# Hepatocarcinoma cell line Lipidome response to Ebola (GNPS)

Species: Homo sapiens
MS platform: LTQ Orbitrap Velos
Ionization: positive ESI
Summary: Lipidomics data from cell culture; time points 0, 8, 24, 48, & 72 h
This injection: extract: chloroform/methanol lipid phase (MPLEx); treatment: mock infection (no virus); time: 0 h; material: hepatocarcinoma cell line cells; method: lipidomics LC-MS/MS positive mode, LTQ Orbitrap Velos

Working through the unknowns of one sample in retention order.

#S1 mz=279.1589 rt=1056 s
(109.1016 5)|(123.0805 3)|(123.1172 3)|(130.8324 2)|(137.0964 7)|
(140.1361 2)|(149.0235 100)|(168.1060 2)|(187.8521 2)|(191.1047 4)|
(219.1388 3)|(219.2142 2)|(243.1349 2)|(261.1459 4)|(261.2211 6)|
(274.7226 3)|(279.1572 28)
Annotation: C16H23O4+; most likely C16H22O4 as [M+H]+. No structure assigned. Likely class: Benzene and substituted derivatives. Confidence 0.96.
Possible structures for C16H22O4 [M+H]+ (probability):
Dibutyl phthalate, CCCCOC(=O)c1ccccc1C(=O)OCCCC: 0.30
Diisobutyl phthalate, CC(C)COC(=O)c1ccccc1C(=O)OCC(C)C: 0.07
MEHP, CCCCC(CC)COC(=O)c1ccccc1C(=O)O: 0.05
other: 0.58
Peak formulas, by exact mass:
279.1572 = C16H23O4+ (precursor)
149.0235 = C8H5O3+
137.0964 = C9H13O+
109.1016 = C8H13+

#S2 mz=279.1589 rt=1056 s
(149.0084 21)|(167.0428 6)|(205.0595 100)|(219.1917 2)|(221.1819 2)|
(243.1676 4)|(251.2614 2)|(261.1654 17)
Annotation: The ion is C16H23O4+. This scan alone may not settle the call. Much of the strong signal is not assigned to this ion.

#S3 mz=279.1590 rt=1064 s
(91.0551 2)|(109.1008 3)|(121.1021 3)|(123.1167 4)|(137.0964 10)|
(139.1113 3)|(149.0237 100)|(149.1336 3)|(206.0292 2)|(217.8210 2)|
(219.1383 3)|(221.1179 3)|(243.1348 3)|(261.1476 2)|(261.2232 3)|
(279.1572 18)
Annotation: Tentatively Dibutyl phthalate, CCCCOC(=O)c1ccccc1C(=O)OCCCC or a related isomer (C16H22O4, [M+H]+). Likely class: Benzene and substituted derivatives. Confidence 0.50.
Possible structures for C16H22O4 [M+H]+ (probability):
Dibutyl phthalate, CCCCOC(=O)c1ccccc1C(=O)OCCCC: 0.50
Diisobutyl phthalate, CC(C)COC(=O)c1ccccc1C(=O)OCC(C)C: 0.07
MEHP, CCCCC(CC)COC(=O)c1ccccc1C(=O)O: 0.05
other: 0.38
Peak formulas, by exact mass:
279.1572 = C16H23O4+ (precursor)
149.0237 = C8H5O3+
137.0964 = C9H13O+

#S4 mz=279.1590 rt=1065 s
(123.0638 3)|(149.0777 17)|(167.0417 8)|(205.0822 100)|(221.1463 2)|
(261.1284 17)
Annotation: The ion is C16H23O4+. This scan alone may not settle the call. Much of the strong signal is not assigned to this ion.

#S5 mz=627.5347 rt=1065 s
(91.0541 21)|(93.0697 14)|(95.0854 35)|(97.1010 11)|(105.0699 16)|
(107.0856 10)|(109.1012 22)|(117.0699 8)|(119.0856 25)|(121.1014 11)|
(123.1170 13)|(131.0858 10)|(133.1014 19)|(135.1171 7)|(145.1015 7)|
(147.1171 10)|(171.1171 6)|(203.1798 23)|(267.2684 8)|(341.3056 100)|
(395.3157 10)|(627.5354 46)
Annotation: Best ion formula, uncertain: C41H71O4+.
Peak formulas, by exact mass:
627.5354 = C41H71O4+ (precursor)
395.3157 = C24H43O4+
341.3056 = C21H41O3+
267.2684 = C18H35O+
203.1798 = C15H23+
171.1171 = C13H15+
147.1171 = C11H15+
145.1015 = C11H13+
135.1171 = C10H15+
133.1014 = C10H13+
131.0858 = C10H11+
123.1170 = C9H15+
121.1014 = C9H13+
119.0856 = C9H11+
117.0699 = C9H9+
109.1012 = C8H13+
107.0856 = C8H11+
105.0699 = C8H9+
97.1010 = C7H13+
95.0854 = C7H11+
93.0697 = C7H9+
91.0541 = C7H7+

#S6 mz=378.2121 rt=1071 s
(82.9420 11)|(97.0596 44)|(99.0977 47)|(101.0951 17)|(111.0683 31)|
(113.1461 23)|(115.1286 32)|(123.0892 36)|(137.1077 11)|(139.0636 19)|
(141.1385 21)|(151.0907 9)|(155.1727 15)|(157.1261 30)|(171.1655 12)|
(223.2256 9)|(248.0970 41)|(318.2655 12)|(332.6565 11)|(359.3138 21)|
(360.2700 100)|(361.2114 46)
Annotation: By mass alone: 141.1385 C8H17N2+, 137.1077 C8H13N2+. No formula scored well. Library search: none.

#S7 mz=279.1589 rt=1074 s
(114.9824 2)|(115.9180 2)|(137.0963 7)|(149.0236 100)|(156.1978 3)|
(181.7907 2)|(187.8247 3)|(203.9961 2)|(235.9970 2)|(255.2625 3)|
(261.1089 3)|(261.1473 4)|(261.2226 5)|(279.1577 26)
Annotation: Tentatively Dibutyl phthalate, CCCCOC(=O)c1ccccc1C(=O)OCCCC or a related isomer (C16H22O4, [M+H]+). Likely class: Benzene and substituted derivatives. This scan alone may not settle the call. Confidence 0.52.
Possible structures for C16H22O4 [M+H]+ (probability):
Dibutyl phthalate, CCCCOC(=O)c1ccccc1C(=O)OCCCC: 0.52
other: 0.48
Peak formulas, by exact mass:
279.1577 = C16H23O4+ (precursor)
149.0236 = C8H5O3+
137.0963 = C9H13O+

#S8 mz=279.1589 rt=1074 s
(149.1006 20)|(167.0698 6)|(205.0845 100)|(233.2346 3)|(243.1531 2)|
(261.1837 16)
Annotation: C16H23O4+; most likely C16H22O4 as [M+H]+. No structure assigned.

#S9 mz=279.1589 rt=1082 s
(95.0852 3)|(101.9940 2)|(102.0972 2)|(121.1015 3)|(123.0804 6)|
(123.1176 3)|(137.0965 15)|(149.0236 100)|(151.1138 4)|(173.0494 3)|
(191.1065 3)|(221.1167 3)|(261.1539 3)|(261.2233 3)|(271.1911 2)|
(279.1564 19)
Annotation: C16H23O4+; most likely C16H22O4 as [M+H]+. No structure assigned. Likely class: Benzene and substituted derivatives. Confidence 0.95.
Possible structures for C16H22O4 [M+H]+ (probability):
Dibutyl phthalate, CCCCOC(=O)c1ccccc1C(=O)OCCCC: 0.30
Diisobutyl phthalate, CC(C)COC(=O)c1ccccc1C(=O)OCC(C)C: 0.07
MEHP, CCCCC(CC)COC(=O)c1ccccc1C(=O)O: 0.05
other: 0.58
Peak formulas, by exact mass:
279.1564 = C16H23O4+ (precursor)
149.0236 = C8H5O3+
137.0965 = C9H13O+
123.0804 = C8H11O+

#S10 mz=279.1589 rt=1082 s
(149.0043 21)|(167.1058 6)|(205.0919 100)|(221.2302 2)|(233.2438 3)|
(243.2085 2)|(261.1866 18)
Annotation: Best ion formula, uncertain: C16H23O4+. Much of the strong signal is not assigned to this ion.

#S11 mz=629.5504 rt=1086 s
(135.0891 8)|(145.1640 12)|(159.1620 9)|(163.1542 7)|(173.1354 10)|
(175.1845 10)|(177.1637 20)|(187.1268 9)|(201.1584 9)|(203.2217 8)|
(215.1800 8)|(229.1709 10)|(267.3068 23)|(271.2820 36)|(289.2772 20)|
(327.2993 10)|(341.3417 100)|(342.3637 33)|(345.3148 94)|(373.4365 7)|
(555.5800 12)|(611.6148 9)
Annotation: Best ion formula, uncertain: C41H73O4+. Confidence 0.76.
Peak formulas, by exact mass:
345.3148 = C24H41O+
341.3417 = C22H45O2+
215.1800 = C16H23+
177.1637 = C13H21+

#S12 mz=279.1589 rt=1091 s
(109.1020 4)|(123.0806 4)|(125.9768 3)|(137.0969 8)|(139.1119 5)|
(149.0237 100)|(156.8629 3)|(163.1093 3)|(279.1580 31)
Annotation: Tentatively Dibutyl phthalate, CCCCOC(=O)c1ccccc1C(=O)OCCCC or a related isomer (C16H22O4, [M+H]+). Likely class: Benzene and substituted derivatives. Confidence 0.51.
Possible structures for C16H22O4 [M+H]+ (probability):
Dibutyl phthalate, CCCCOC(=O)c1ccccc1C(=O)OCCCC: 0.51
Diisobutyl phthalate, CC(C)COC(=O)c1ccccc1C(=O)OCC(C)C: 0.07
MEHP, CCCCC(CC)COC(=O)c1ccccc1C(=O)O: 0.05
other: 0.37
Peak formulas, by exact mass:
279.1580 = C16H23O4+ (precursor)
149.0237 = C8H5O3+
139.1119 = C9H15O+
137.0969 = C9H13O+
109.1020 = C8H13+

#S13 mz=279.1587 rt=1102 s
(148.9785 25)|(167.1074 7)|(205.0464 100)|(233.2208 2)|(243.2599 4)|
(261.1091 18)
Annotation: The ion is C16H23O4+. This scan alone may not settle the call. Much of the strong signal is not assigned to this ion.

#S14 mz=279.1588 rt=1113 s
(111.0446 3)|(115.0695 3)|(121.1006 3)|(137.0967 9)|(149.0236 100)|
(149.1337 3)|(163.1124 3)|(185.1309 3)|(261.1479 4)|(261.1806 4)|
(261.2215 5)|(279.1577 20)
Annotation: C16H23O4+; most likely C16H22O4 as [M+H]+. No structure assigned. Likely class: Benzene and substituted derivatives. Confidence 0.96.
Possible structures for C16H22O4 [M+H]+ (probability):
Dibutyl phthalate, CCCCOC(=O)c1ccccc1C(=O)OCCCC: 0.30
Diisobutyl phthalate, CC(C)COC(=O)c1ccccc1C(=O)OCC(C)C: 0.07
MEHP, CCCCC(CC)COC(=O)c1ccccc1C(=O)O: 0.05
other: 0.58
Peak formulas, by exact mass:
279.1577 = C16H23O4+ (precursor)
149.0236 = C8H5O3+
137.0967 = C9H13O+

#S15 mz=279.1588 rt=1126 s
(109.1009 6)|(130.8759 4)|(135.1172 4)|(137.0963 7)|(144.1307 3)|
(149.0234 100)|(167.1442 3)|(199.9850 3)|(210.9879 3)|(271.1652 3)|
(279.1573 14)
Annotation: Tentatively Dibutyl phthalate, CCCCOC(=O)c1ccccc1C(=O)OCCCC or a related isomer (C16H22O4, [M+H]+). Likely class: Benzene and substituted derivatives. Confidence 0.50.
Possible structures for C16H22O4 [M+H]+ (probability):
Dibutyl phthalate, CCCCOC(=O)c1ccccc1C(=O)OCCCC: 0.50
Diisobutyl phthalate, CC(C)COC(=O)c1ccccc1C(=O)OCC(C)C: 0.07
MEHP, CCCCC(CC)COC(=O)c1ccccc1C(=O)O: 0.05
other: 0.38
Peak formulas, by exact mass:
279.1573 = C16H23O4+ (precursor)
149.0234 = C8H5O3+
137.0963 = C9H13O+
135.1172 = C10H15+
109.1009 = C8H13+
